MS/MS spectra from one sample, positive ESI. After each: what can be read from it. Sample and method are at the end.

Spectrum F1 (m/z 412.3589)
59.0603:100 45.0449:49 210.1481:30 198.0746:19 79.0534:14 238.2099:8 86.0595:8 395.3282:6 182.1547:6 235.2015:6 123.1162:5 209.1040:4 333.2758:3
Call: Low-mass fragments fit 86.0595 C4H8NO+, 79.0534 C6H7+, 59.0603 C2H7N2+. No formula scored well. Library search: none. Observed at 6910 s.

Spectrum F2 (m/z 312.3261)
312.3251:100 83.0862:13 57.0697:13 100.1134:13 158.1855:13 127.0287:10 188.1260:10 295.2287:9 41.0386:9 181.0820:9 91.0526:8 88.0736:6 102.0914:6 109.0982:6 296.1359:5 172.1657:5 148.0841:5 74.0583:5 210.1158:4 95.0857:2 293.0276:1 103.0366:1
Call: Tentative composition C20H42NO+. Observed at 6282 s.

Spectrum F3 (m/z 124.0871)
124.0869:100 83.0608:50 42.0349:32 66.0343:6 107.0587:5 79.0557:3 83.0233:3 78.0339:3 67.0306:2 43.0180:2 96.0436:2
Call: Composition C6H10N3+; not identified further. A better scan would help confirm this. Observed at 6588 s.
Peaks: 66.0343 C4H4N+ (C2H6N2 lost); 78.0339 C5H4N+ (CH6N2 lost); 83.0608 C4H7N2+ (C2H3N lost); 124.0869 C6H10N3+ precursor

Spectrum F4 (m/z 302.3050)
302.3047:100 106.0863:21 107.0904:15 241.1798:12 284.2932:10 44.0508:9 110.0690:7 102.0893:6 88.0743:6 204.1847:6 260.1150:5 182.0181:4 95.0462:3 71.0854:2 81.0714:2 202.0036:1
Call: Composition C18H40NO2+; not identified further. Observed at 6312 s.

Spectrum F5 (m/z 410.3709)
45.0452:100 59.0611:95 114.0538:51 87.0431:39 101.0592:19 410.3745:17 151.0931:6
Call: Low-mass fragments fit 87.0431 C4H7O2+, 59.0611 C2H7N2+. No formula scored well. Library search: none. Observed at 7197 s.

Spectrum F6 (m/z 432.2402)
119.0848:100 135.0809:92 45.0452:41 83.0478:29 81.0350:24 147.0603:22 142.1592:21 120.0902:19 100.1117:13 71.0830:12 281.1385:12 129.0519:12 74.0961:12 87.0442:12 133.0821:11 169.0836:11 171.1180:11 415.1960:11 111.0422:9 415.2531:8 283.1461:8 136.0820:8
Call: Low-mass fragments fit 142.1592 C9H20N+, 135.0809 C9H11O+, 119.0848 C9H11+, 100.1117 C6H14N+, 87.0442 C4H7O2+, 74.0961 C4H12N+. No formula scored well. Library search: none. Observed at 6244 s.

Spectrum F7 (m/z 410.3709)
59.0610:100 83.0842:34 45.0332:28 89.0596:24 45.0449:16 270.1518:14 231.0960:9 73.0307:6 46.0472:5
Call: Low-mass fragments fit 89.0596 C4H9O2+, 59.0610 C2H7N2+, 45.0332 C2H5O+. Possible markers: 89.0596 (polyethylene glycol unit). No formula scored well. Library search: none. Observed at 7086 s.

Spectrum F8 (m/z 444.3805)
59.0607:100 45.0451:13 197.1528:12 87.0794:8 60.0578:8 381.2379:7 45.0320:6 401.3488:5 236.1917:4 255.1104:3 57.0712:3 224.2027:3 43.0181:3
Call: Low-mass fragments fit 59.0607 C2H7N2+. Ranked ion formulas (unconfirmed): C24H50N3O4+ 0.24. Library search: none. Observed at 6925 s.

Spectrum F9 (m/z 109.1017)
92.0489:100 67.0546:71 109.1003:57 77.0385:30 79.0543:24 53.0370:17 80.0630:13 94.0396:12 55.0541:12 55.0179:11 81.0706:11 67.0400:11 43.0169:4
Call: Composition C8H13+; not identified further. A better scan would help confirm this. Observed at 6289 s.

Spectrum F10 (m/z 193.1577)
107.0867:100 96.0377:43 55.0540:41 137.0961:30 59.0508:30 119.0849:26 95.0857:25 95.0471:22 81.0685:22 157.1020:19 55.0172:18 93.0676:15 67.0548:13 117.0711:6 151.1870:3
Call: Tentative composition C13H21O+. A better scan would help confirm this. Observed at 6314 s.

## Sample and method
Species: Homo sapiens
Mass spectrometer: 6545 Q-TOF LC/MS
Run details: dose: 8 uL injection
Dataset: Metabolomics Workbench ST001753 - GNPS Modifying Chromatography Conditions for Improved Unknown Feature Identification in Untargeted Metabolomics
